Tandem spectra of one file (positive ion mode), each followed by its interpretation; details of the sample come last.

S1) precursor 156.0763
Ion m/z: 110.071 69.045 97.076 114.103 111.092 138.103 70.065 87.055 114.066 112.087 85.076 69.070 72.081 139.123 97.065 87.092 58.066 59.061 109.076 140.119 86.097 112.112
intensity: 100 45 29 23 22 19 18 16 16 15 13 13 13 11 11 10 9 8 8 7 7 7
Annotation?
Tentatively histidine, NC(Cc1c[nH]cn1)C(=O)O (C6H9N3O2, [M+H]+). tR 7.9 min.
Structure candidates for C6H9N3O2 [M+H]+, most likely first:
  0.62 histidine, NC(Cc1c[nH]cn1)C(=O)O
  0.38 something else
Peaks:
  58.066: C3H8N+ (loss of C3H2N2O2)
  59.061: C2H7N2+ (loss of C4H3NO2)
  69.045: C3H5N2+ (loss of C3H5NO2)
  69.070: C5H9+ (loss of CHN3O2)
  70.065: C4H8N+ (loss of C2H2N2O2)
  72.081: C4H10N+ (loss of C2N2O2)
  85.076: C4H9N2+ (loss of C2HNO2)
  87.055: C3H7N2O+ (loss of C3H3NO)
  97.076: C5H9N2+ (loss of CHNO2)
  110.071: C5H8N3+ (loss of CH2O2)
  112.087: C5H10N3+ (loss of CO2)
  114.066: C4H8N3O+ (loss of C2H2O)

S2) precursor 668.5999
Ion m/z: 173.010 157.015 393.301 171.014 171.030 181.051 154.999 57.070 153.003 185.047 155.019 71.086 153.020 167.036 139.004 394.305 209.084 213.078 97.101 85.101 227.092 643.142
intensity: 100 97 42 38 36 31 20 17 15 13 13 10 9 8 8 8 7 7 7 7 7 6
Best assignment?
By mass alone: 97.101 C7H13+, 85.101 C6H13+, 71.086 C5H11+, 57.070 C4H9+. tR 7.9 min.

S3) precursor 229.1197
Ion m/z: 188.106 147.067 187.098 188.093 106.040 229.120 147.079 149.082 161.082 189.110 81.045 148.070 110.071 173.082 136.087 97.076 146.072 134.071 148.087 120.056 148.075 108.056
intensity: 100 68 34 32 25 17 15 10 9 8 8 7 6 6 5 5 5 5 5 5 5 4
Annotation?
Tentative composition C11H13N6+. This spectrum alone may not be enough to confirm it. tR 8.0 min.
Peaks:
  81.045: C4H5N2+
  97.076: C5H9N2+
  106.040: C5H4N3+
  108.056: C5H6N3+
  110.071: C5H8N3+
  120.056: C6H6N3+
  134.071: C7H8N3+ (loss of C4H5N3)
  136.087: C7H10N3+ (loss of C4H3N3)
  146.072: C8H8N3+ (loss of C3H5N3)
  147.067: C7H7N4+ (loss of C4H6N2)
  147.079: C8H9N3+•
  148.087: C8H10N3+ (loss of C3H3N3)
  149.082: C7H9N4+ (loss of C4H4N2)
  161.082: C8H9N4+ (loss of C3H4N2)
  173.082: C9H9N4+ (loss of C2H4N2)
  187.098: C10H11N4+ (loss of CH2N2)
  188.093: C9H10N5+ (loss of C2H3N)
  188.106: C10H12N4+•
  229.120: precursor

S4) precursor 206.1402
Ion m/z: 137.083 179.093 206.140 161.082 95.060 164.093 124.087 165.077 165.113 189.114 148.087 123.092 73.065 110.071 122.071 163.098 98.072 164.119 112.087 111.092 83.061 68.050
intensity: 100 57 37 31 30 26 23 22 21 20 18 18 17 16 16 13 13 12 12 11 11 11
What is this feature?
Tentative composition C10H16N5+. tR 8.0 min.
Peaks:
  68.050: C4H6N+
  83.061: C4H7N2+
  95.060: C5H7N2+
  98.072: C4H8N3+
  110.071: C5H8N3+ (loss of C5H8N2)
  111.092: C6H11N2+ (loss of C4H5N3)
  112.087: C5H10N3+ (loss of C5H6N2)
  122.071: C6H8N3+ (loss of C4H8N2)
  123.092: C7H11N2+ (loss of C3H5N3)
  124.087: C6H10N3+ (loss of C4H6N2)
  137.083: C6H9N4+ (loss of C4H7N)
  148.087: C8H10N3+ (loss of C2H6N2)
  161.082: C8H9N4+ (loss of C2H7N)
  163.098: C8H11N4+ (loss of C2H5N)
  164.093: C7H10N5+ (loss of C3H6)
  164.119: C9H14N3+ (loss of CH2N2)
  165.113: C8H13N4+ (loss of C2H3N)
  189.114: C10H13N4+ (loss of NH3)
  206.140: precursor

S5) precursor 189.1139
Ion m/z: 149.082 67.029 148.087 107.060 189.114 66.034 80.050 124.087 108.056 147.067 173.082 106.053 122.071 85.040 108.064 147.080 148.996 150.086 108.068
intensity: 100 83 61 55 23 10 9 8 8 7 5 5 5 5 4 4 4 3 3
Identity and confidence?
Tentative composition C10H13N4+. A better scan would help confirm this. tR 8.0 min.
Peaks:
  66.034: C4H4N+
  67.029: C3H3N2+
  80.050: C5H6N+
  107.060: C6H7N2+ (loss of C4H6N2)
  108.056: C5H6N3+ (loss of C5H7N)
  122.071: C6H8N3+ (loss of C4H5N)
  124.087: C6H10N3+ (loss of C4H3N)
  147.067: C7H7N4+ (loss of C3H6)
  148.087: C8H10N3+ (loss of C2H3N)
  149.082: C7H9N4+ (loss of C3H4)
  173.082: C9H9N4+ (loss of CH4)
  189.114: precursor

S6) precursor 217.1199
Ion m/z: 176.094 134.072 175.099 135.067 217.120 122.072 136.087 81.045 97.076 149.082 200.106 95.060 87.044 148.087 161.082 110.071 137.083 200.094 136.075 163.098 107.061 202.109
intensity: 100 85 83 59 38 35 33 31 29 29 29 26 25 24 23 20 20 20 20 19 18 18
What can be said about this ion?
Tentative composition C10H13N6+. A better scan would help confirm this. tR 8.1 min.
Peaks:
  81.045: C4H5N2+
  95.060: C5H7N2+
  97.076: C5H9N2+
  107.061: C6H7N2+
  110.071: C5H8N3+
  122.072: C6H8N3+ (loss of C4H5N3)
  134.072: C7H8N3+ (loss of C3H5N3)
  135.067: C6H7N4+ (loss of C4H6N2)
  136.075: C6H8N4+•
  136.087: C7H10N3+ (loss of C3H3N3)
  137.083: C6H9N4+ (loss of C4H4N2)
  148.087: C8H10N3+ (loss of C2H3N3)
  149.082: C7H9N4+ (loss of C3H4N2)
  161.082: C8H9N4+ (loss of C2H4N2)
  163.098: C8H11N4+ (loss of C2H2N2)
  175.099: C9H11N4+ (loss of CH2N2)
  176.094: C8H10N5+ (loss of C2H3N)
  200.094: C10H10N5+ (loss of NH3)
  217.120: precursor

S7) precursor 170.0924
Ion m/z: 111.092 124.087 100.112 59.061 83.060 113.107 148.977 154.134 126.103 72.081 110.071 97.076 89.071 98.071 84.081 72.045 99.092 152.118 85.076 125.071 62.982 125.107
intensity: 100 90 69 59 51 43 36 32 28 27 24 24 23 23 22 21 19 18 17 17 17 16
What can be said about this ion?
Likely formula C7H11N3O2 ([M+H]+, ion C7H12N3O2+). tR 8.2 min.
Structure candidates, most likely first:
  0.06 1-Methyl-L-histidine, Cn1cnc(CC(N)C(=O)O)c1 as [M+H]+
  0.06 3-methylhistidine, C[n+]1c[nH]cc1CC(N)C(=O)O as [M+H]+
  0.04 2-(1H-imidazol-5-ylmethylamino)propanoic acid, CC(NCc1cnc[nH]1)C(=O)O as [M+H]+
  0.84 something else
Peaks:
  59.061: C2H7N2+
  72.045: C3H6NO+ (loss of C4H6N2O)
  72.081: C4H10N+ (loss of C3H2N2O2)
  83.060: C4H7N2+ (loss of C3H5NO2)
  84.081: C5H10N+ (loss of C2H2N2O2)
  85.076: C4H9N2+ (loss of C3H3NO2)
  89.071: C3H9N2O+ (loss of C4H3NO)
  97.076: C5H9N2+ (loss of C2H3NO2)
  98.071: C4H8N3+ (loss of C3H4O2)
  99.092: C5H11N2+ (loss of C2HNO2)
  110.071: C5H8N3+ (loss of C2H4O2)
  111.092: C6H11N2+ (loss of CHNO2)
  124.087: C6H10N3+ (loss of CH2O2)
  125.071: C6H9N2O+ (loss of CH3NO)
  126.103: C6H12N3+ (loss of CO2)

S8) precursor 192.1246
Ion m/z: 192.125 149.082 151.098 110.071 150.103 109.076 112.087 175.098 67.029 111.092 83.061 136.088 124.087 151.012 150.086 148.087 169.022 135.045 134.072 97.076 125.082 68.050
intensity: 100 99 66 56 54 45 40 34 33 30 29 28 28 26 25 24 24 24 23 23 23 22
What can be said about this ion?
Tentative composition C9H14N5+. tR 8.2 min.
Peaks:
  67.029: C3H3N2+
  68.050: C4H6N+
  83.061: C4H7N2+
  97.076: C5H9N2+ (loss of C4H5N3)
  109.076: C6H9N2+ (loss of C3H5N3)
  110.071: C5H8N3+ (loss of C4H6N2)
  111.092: C6H11N2+ (loss of C3H3N3)
  112.087: C5H10N3+ (loss of C4H4N2)
  124.087: C6H10N3+ (loss of C3H4N2)
  125.082: C5H9N4+ (loss of C4H5N)
  134.072: C7H8N3+ (loss of C2H6N2)
  136.088: C7H10N3+ (loss of C2H4N2)
  148.087: C8H10N3+ (loss of CH4N2)
  149.082: C7H9N4+ (loss of C2H5N)
  150.103: C8H12N3+ (loss of CH2N2)
  151.098: C7H11N4+ (loss of C2H3N)
  175.098: C9H11N4+ (loss of NH3)
  192.125: precursor

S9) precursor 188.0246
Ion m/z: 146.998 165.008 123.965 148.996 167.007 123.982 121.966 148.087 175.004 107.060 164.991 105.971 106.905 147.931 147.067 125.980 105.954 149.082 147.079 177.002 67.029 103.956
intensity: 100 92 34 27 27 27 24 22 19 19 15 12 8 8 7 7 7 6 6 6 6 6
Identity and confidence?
Probably not a sample metabolite as such: iron adduct ion, FeC5H12N2O2+. tR 8.2 min.

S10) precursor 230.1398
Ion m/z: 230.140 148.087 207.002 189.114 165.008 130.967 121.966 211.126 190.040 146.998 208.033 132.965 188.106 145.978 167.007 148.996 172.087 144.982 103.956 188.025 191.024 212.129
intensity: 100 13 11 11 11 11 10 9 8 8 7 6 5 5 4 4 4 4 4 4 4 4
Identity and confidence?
Tentative composition C12H16N5+. A better scan would help confirm this. tR 8.2 min.

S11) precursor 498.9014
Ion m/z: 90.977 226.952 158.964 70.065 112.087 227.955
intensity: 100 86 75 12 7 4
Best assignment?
Probably not a sample metabolite as such: salt cluster ion, C7H3O10F6Na6+. tR 8.2 min.

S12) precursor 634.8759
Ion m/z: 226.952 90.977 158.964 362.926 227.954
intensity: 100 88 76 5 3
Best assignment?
Reads as inorganic or metal-containing ion. tR 8.2 min.

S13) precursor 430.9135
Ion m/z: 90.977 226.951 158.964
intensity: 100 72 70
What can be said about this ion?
Probably not a sample metabolite as such: salt cluster ion, C6H6O12Na7+. tR 8.3 min.

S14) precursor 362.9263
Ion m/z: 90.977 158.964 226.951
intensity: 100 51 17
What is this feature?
Probably not a sample metabolite as such: salt cluster ion, C5H5O10Na6+. tR 8.3 min.

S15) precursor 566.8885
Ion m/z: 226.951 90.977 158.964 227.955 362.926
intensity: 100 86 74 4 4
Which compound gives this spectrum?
Reads as inorganic or metal-containing ion. tR 8.3 min.

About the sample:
Organism: Homo sapiens
Instrument: Q Exactive
Study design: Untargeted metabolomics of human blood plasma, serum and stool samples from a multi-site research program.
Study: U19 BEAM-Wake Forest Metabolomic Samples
